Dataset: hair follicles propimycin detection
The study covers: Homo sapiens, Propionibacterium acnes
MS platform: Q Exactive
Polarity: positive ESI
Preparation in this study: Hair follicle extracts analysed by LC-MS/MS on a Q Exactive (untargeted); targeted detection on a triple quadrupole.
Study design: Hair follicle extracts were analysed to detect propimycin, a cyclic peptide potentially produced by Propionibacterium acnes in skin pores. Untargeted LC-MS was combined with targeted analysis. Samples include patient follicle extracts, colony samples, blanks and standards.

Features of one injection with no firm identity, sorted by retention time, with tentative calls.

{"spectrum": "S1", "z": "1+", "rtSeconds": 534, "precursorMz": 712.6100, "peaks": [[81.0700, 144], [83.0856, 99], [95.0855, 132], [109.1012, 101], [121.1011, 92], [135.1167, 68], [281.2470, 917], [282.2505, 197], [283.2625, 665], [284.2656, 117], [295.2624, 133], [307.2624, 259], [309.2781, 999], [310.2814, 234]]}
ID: Small ions: 109.1012 C8H13+, 95.0855 C7H11+, 83.0856 C6H11+, 81.0700 C6H9+. Formula: undetermined. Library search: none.

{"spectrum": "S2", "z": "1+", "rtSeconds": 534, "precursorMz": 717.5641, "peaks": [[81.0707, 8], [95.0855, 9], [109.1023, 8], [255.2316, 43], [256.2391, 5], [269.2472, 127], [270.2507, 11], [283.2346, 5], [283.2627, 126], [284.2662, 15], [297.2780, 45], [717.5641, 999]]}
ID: Small ions: 95.0855 C7H11+, 81.0707 C6H9+. Ranked ion formulas (unconfirmed): C44H77O7+ (score 0.44, explains 78%); C39H77N2O9+ (score 0.13, explains 78%). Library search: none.

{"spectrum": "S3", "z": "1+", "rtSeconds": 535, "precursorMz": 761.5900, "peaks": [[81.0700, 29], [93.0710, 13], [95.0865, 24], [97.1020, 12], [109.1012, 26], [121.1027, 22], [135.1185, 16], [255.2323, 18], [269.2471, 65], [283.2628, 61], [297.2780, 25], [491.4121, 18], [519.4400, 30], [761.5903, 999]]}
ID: Small ions: 109.1012 C8H13+, 97.1020 C7H13+, 95.0865 C7H11+, 81.0700 C6H9+. Formula: undetermined. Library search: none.

{"spectrum": "S4", "z": "1+", "rtSeconds": 536, "precursorMz": 723.5753, "peaks": [[81.0701, 24, "C6H9+"], [83.0863, 10, "C6H11+"], [95.0855, 28, "C7H11+"], [97.1021, 11, "C7H13+"], [107.0866, 10, "C8H11+"], [109.1012, 19, "C8H13+"], [121.1026, 11], [123.1180, 6], [493.4332, 11], [507.4474, 6], [723.5746, 999, "C43H79O8+ (precursor)"]]}
ID: Tentative composition C43H79O8+. Confidence 0.55.
Possible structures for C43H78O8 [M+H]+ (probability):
- 2,3-diacetyloxypropyl 18-octadec-12-enoyloxyoctadecanoate, CCCCCC=CCCCCCCCCCCC(=O)OCCCCCCCCCCCCCCCCCC(=O)OCC(COC(C)=O)OC(C)=O, p=22%
- 2,3-diacetyloxypropyl 12-octadec-2-enoyloxyoctadecanoate, CCCCCCCCCCCCCCCC=CC(=O)OC(CCCCCC)CCCCCCCCCCC(=O)OCC(COC(C)=O)OC(C)=O, p=3%
- something else, p=75%

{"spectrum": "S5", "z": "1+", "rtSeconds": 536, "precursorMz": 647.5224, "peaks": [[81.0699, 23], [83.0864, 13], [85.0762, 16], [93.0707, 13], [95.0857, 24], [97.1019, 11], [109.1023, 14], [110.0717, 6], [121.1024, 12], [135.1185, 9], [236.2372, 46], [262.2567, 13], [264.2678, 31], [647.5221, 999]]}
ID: Composition C38H72NaO6+; not identified further. Another ion of the same compound would help confirm this.

{"spectrum": "S6", "z": "1+", "rtSeconds": 536, "precursorMz": 568.4600, "peaks": [[81.0700, 26], [91.0542, 999, "C7H7+"], [92.0575, 70], [95.0856, 39], [109.1012, 24], [115.0754, 155, "C6H11O2+"], [117.0910, 50, "C6H13O2+"], [119.0855, 47, "C9H11+"], [131.0856, 69, "C10H11+"], [264.2682, 31], [265.2718, 26], [269.2472, 485, "C17H33O2+"], [270.2506, 96], [447.3473, 23]]}
ID: Likely formula C33H58O6 ([M+NH4]+, ion C33H62NO6+). Class: Benzene and substituted derivatives. Confidence 0.87.
Possible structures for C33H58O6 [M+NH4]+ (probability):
- CCCCCCCCCCCCCC(=O)OCC(C)OCC(C)OCC(C)OCC(C)OCc1ccccc1 (in silico), p=7%
- CCCCCCCCCCCCCC(=O)OC(C)COC(C)COC(C)COC(C)COCc1ccccc1 (in silico), p=3%
- something else, p=90%

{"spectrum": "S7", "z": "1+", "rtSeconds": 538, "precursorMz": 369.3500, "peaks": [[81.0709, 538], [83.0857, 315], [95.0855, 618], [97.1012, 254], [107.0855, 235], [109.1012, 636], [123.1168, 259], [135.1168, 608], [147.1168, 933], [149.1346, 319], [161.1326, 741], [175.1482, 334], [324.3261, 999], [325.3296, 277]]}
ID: Small ions: 161.1326 C12H17+, 147.1168 C11H15+, 109.1012 C8H13+, 107.0855 C8H11+, 97.1012 C7H13+, 95.0855 C7H11+, 83.0857 C6H11+, 81.0709 C6H9+. Formula: undetermined. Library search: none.

{"spectrum": "S8", "z": "1+", "rtSeconds": 538, "precursorMz": 479.4837, "peaks": [[81.0701, 397, "C6H9+"], [83.0857, 819, "C6H11+"], [85.1014, 364, "C6H13+"], [95.0857, 389, "C7H11+"], [97.1012, 999, "C7H13+"], [107.0865, 216, "C8H11+"], [109.1012, 326, "C8H13+"], [111.1167, 461, "C8H15+"], [121.1011, 277], [125.1338, 199], [135.1167, 270], [149.1329, 287, "C11H17+"], [201.1852, 496, "C12H25O2+"], [447.3554, 201]]}
ID: Likely formula C32H62O2 ([M+H]+, ion C32H63O2+). Confidence 0.76.
Possible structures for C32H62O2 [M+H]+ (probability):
- 1-O-hexadecyl (9Z)-hexadecenoate, CCCCCCC=CCCCCCCCC(=O)OCCCCCCCCCCCCCCCC, p=30%
- 13-methylpentadecyl (Z)-hexadec-9-enoate, CCCCCCC=CCCCCCCCC(=O)OCCCCCCCCCCCCC(C)CC, p=5%
- something else, p=65%

{"spectrum": "S9", "z": "1+", "rtSeconds": 539, "precursorMz": 338.3420, "peaks": [[81.0701, 430, "C6H9+"], [83.0857, 856, "C6H11+"], [85.1014, 318, "C6H13+"], [88.0760, 272, "C4H10NO+"], [95.0856, 461, "C7H11+"], [97.1013, 999, "C7H13+"], [109.1014, 333, "C8H13+"], [111.1169, 452, "C8H15+"], [121.1013, 308], [135.1185, 302], [149.1326, 266, "C11H17+ (loss of C11H27NO)"], [298.2739, 349], [321.3145, 286, "C22H41O+ (loss of NH3)"], [338.3416, 773, "C22H44NO+ (precursor)"]]}
ID: Tentatively the lipid FA 22:1 amide (C22H43NO, [M+H]+). Confidence 0.51.

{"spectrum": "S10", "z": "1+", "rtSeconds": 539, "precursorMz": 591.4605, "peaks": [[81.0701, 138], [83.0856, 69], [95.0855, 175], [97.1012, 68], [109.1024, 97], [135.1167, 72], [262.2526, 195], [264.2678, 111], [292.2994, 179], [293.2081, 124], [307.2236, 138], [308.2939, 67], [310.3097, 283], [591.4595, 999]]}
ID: Tentative composition C34H64NaO6+.

{"spectrum": "S11", "z": "1+", "rtSeconds": 540, "precursorMz": 536.5046, "peaks": [[81.0700, 125, "C6H9+"], [83.0857, 77, "C6H11+"], [95.0855, 141, "C7H11+"], [109.1012, 72, "C8H13+"], [262.2531, 95, "C18H32N+"], [264.2679, 134, "C18H34N+"], [280.2631, 472, "C18H34NO+"], [281.2693, 91], [281.2996, 280], [282.2784, 999, "C18H36NO+"], [283.2821, 121], [296.2938, 66, "C19H38NO+"], [298.2735, 138, "C18H36NO2+"], [299.3053, 224]]}
ID: Likely formula C34H65NO3 ([M+H]+, ion C34H66NO3+). Confidence 0.89.
Possible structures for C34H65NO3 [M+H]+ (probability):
- CCCCCCCCCCCCCC=CC(O)C(C=O)NC(=O)CCCCCCCCCCCCCCC, p=13%
- something else, p=87%

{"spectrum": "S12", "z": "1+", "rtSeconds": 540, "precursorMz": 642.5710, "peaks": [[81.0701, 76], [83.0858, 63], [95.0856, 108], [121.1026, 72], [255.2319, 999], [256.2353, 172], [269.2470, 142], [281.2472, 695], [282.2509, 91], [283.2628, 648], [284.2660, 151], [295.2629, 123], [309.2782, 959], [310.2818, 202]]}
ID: Small ions: 95.0856 C7H11+, 83.0858 C6H11+, 81.0701 C6H9+. Ranked ion formulas (unconfirmed): C38H76NO6+ (score 0.17, explains 76%). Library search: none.

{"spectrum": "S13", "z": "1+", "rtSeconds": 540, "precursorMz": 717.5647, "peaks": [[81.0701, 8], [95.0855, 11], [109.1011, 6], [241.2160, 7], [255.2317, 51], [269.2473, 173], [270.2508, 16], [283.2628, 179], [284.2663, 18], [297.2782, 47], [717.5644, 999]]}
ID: Ranked ion formulas (unconfirmed): C44H77O7+ (score 0.52, explains 86%). The first would be C44H76O7 as [M+H]+. Under C44H77O7+: main product ions: 297.2782 C19H37O2+, 283.2628 C18H35O2+, 269.2473 C17H33O2+, 255.2317 C16H31O2+, 241.2160 C15H29O2+, 95.0855 C7H11+, 81.0701 C6H9+. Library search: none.

{"spectrum": "S14", "z": "1+", "rtSeconds": 541, "precursorMz": 179.0929, "peaks": [[81.0449, 56, "C4H5N2+ (loss of C4H6N2O)"], [95.0604, 225, "C5H7N2+ (loss of C3H4N2O)"], [96.0557, 51, "C4H6N3+ (loss of C4H5NO)"], [110.0714, 67, "C5H8N3+ (loss of C3H3NO)"], [120.0557, 57, "C6H6N3+ (loss of C2H5NO)"], [122.0713, 44, "C6H8N3+ (loss of C2H3NO)"], [133.0647, 42], [136.0870, 45, "C7H10N3+ (loss of HNCO)"], [137.0822, 999, "C6H9N4+ (loss of C2H2O)"], [138.0861, 85], [138.1020, 39], [161.0599, 173], [161.0815, 57, "C8H9N4+ (loss of H2O)"], [179.0928, 190, "C8H11N4O+ (precursor)"]]}
ID: Likely formula C8H10N4O ([M+H]+, ion C8H11N4O+). Confidence 0.82.

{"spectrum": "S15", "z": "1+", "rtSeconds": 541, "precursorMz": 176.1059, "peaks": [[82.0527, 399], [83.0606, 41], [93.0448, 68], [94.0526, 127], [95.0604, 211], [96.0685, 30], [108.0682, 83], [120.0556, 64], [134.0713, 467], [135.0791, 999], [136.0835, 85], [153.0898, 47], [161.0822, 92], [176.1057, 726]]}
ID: Formula: undetermined. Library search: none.
